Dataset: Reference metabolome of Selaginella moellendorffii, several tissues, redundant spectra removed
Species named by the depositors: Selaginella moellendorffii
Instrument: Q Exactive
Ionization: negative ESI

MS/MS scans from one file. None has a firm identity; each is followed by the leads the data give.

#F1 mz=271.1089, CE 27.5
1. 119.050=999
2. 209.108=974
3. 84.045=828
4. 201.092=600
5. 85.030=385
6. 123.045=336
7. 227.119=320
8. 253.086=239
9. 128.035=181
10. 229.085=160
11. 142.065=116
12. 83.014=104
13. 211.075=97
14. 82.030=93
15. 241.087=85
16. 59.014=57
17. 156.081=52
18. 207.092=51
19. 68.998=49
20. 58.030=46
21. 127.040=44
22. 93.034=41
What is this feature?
Precursor loses CO2 to 227.119. Ranked ion formulas (unconfirmed): C15H15N2O3- (score 0.78, explains 74%). Top candidate: [M-H]- of C15H16N2O3. If C15H15N2O3-: fragment formulas: 227.119 C14H15N2O-, 209.108 C14H13N2-, 201.092 C13H13O2-, 156.081 C11H10N-, 128.035 C5H6NO3-, 127.040 C6H7O3-, 123.045 C7H7O2-, 119.050 C8H7O-, 93.034 C6H5O-, 85.030 C4H5O2-, 84.045 C4H6NO-, 83.014 C4H3O2-, 82.030 C4H4NO-, 68.998 C3HO2-, 59.014 C2H3O2-, 58.030 C2H4NO-. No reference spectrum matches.

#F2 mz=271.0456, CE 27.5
1. 87.009=999 (C3H3O3-)
2. 130.999=685 (C4H3O5-)
3. 238.048=502
4. 271.044=259 (C11H11O8- (precursor))
5. 132.006=174
6. 165.055=60 (C9H9O3-)
7. 111.009=47 (C5H3O3-)
Best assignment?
Best ion formula, uncertain: C11H11O8-. Confidence 0.73.
Possible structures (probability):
  Chorismic acid, C=C(OC1C=C(C(=O)O)C=CC1O)C(=O)O as [M+HCOO]- (0.28)
  Cc1ccoc1C(C(=O)O)C(O)(CC(=O)O)C(=O)O as [M-H]- (0.04)
  none of these (0.68)

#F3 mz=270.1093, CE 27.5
1. 270.109=999 (C11H16N3O5- (precursor))
2. 252.098=514 (C11H14N3O4- loss of H2O)
3. 123.081=444 (C8H11O-)
4. 125.061=444 (C7H9O2-)
5. 166.087=389 (C9H12NO2-)
6. 143.071=348 (C7H11O3-)
7. 208.110=258 (C10H14N3O2- loss of CH2O3)
8. 169.050=227 (C8H9O4-)
9. 187.060=213 (C6H9N3O4-•)
10. 129.056=194 (C6H9O3-)
11. 164.119=160 (C9H14N3-)
12. 140.108=152 (C8H14NO-)
13. 234.089=152 (C11H12N3O3- loss of 2 H2O)
14. 151.040=135 (C8H7O3-)
15. 99.081=133 (C6H11O-)
16. 122.097=121 (C8H12N-)
17. 148.077=114 (C9H10NO-)
18. 226.120=68 (C10H16N3O3- loss of CO2)
19. 82.041=57 (C3H4N3-)
20. 88.040=57 (C3H6NO2-)
21. 167.071=55 (C7H9N3O2-•)
22. 58.041=49
23. 210.076=43
24. 132.030=40 (C4H6NO4-)
25. 190.097=40
26. 211.060=37
27. 111.081=36 (C7H11O-)
28. 64.086=30
29. 66.915=26
What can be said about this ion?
C11H16N3O5-; most likely C11H17N3O5 as [M-H]-. No structure assigned. Confidence 0.77.
Possible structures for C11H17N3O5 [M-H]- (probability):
  CC1CC2C(O)N=C(N)NC23C(O)C(=O)OC1C3O (0.14)
  none of these (0.86)

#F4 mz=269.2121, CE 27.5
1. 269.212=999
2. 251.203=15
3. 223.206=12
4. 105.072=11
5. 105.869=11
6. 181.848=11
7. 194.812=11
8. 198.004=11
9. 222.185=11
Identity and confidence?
The ion is C16H29O3-.

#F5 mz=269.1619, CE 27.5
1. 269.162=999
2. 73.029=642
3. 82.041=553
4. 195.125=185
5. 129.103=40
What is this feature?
Ranked ion formulas (unconfirmed): C12H21N4O3- (score 0.86, explains 80%). Top candidate: [M-H]- of C12H22N4O3. If C12H21N4O3-: fragment formulas: 195.125 C9H15N4O-, 129.103 C6H13N2O-, 82.041 C3H4N3-, 73.029 C3H5O2-. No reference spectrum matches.

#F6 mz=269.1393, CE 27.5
1. 269.139=999 (C14H21O5- (precursor))
2. 251.129=529 (C14H19O4- loss of H2O)
3. 233.118=450 (C14H17O3- loss of 2 H2O)
4. 207.138=141
5. 99.009=81 (C4H3O3-)
6. 59.014=73 (C2H3O2-)
7. 83.050=68 (C5H7O-)
8. 225.150=68 (C13H21O3- loss of CO2)
9. 110.037=39
10. 71.050=35 (C4H7O-)
11. 123.081=32 (C8H11O-)
Best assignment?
A weak lead: FA 14:3;O3, C14H22O5, [M-H]-. Confidence 0.65.

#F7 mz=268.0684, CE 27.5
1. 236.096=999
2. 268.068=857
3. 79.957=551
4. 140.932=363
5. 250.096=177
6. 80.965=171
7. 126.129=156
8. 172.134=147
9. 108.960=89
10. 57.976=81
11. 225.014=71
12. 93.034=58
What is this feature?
Ranked ion formulas (unconfirmed): C9H18NO4S2- (score 0.85, explains 86%). Top candidate: [M-H]- of C9H19NO4S2. If C9H18NO4S2-: assigned ions: 236.096 C9H18NO4S-, 172.134 C9H18NO2-, 140.932 CHO4S2-, 126.129 C8H16N-, 108.960 CHO4S-, 93.034 C6H5O-, 80.965 HO3S-, 57.976 CNS-. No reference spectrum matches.

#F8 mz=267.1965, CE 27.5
1. 267.196=999 (C16H27O3- (precursor))
2. 113.097=158 (C7H13O-)
3. 57.034=26 (C3H5O-)
4. 219.269=23
5. 98.014=20
Annotation?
C16H27O3-; most likely C16H28O3 as [M-H]-. No structure assigned. Confidence 0.78.

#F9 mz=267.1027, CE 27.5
1. 267.103=999 (C17H15O3- (precursor))
2. 222.068=106 (C15H10O2-•)
3. 161.061=43 (C10H9O2-)
4. 133.066=32 (C9H9O-)
Which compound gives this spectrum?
C17H15O3-; most likely C17H16O3 as [M-H]-. No structure assigned. Confidence 0.86.

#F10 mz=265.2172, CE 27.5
1. 265.217=999 (C17H29O2- (precursor))
2. 221.155=65 (C14H21O2- loss of C3H8)
3. 123.081=39 (C8H11O-)
4. 129.092=31 (C7H13O2-)
5. 141.092=13 (C8H13O2-)
6. 59.014=10 (C2H3O2-)
7. 247.172=8
8. 222.189=7
9. 227.222=7
10. 238.800=7
11. 244.901=7
12. 68.052=6
13. 95.985=6
What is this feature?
C17H29O2-; most likely C17H30O2 as [M-H]-. No structure assigned. Confidence 0.72.

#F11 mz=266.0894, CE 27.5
1. 134.047=999 (C5H4N5- deprotonated adenine)
2. 266.090=59 (C10H12N5O4- (precursor))
What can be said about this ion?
Likely Adenosine, Nc1ncnc2c1ncn2C1OC(CO)C(O)C1O (C10H13N5O4, [M-H]-). Confidence 0.78.
Possible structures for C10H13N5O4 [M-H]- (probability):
  Adenosine, Nc1ncnc2c1ncn2C1OC(CO)C(O)C1O (0.78)
  none of these (0.22)

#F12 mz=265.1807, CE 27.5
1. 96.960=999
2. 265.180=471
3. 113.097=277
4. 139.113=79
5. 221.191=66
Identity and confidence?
The ion is C16H25O3-.

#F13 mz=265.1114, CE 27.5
1. 177.095=999 (C8H17O2S- loss of C3H4O3)
2. 265.111=533 (C11H21O5S- (precursor))
What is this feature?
C11H21O5S-; most likely C11H22O5S as [M-H]-. No structure assigned. Likely class: Sulfonyls. Confidence 0.89.

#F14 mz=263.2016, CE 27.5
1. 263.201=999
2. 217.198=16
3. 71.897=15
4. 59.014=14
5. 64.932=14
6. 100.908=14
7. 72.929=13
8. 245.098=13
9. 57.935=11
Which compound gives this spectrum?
Best ion formula, uncertain: C17H27O2-.

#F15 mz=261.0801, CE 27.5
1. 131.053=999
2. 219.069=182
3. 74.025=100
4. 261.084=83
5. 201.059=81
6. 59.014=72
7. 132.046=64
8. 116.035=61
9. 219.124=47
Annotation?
Precursor loses C2H2O to 219.069. Low-mass fragments fit 74.025 C2H4NO2-, 59.014 C2H3O2-. Ranked ion formulas (unconfirmed): C11H17O5S- (score 0.31, explains 59%). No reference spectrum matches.
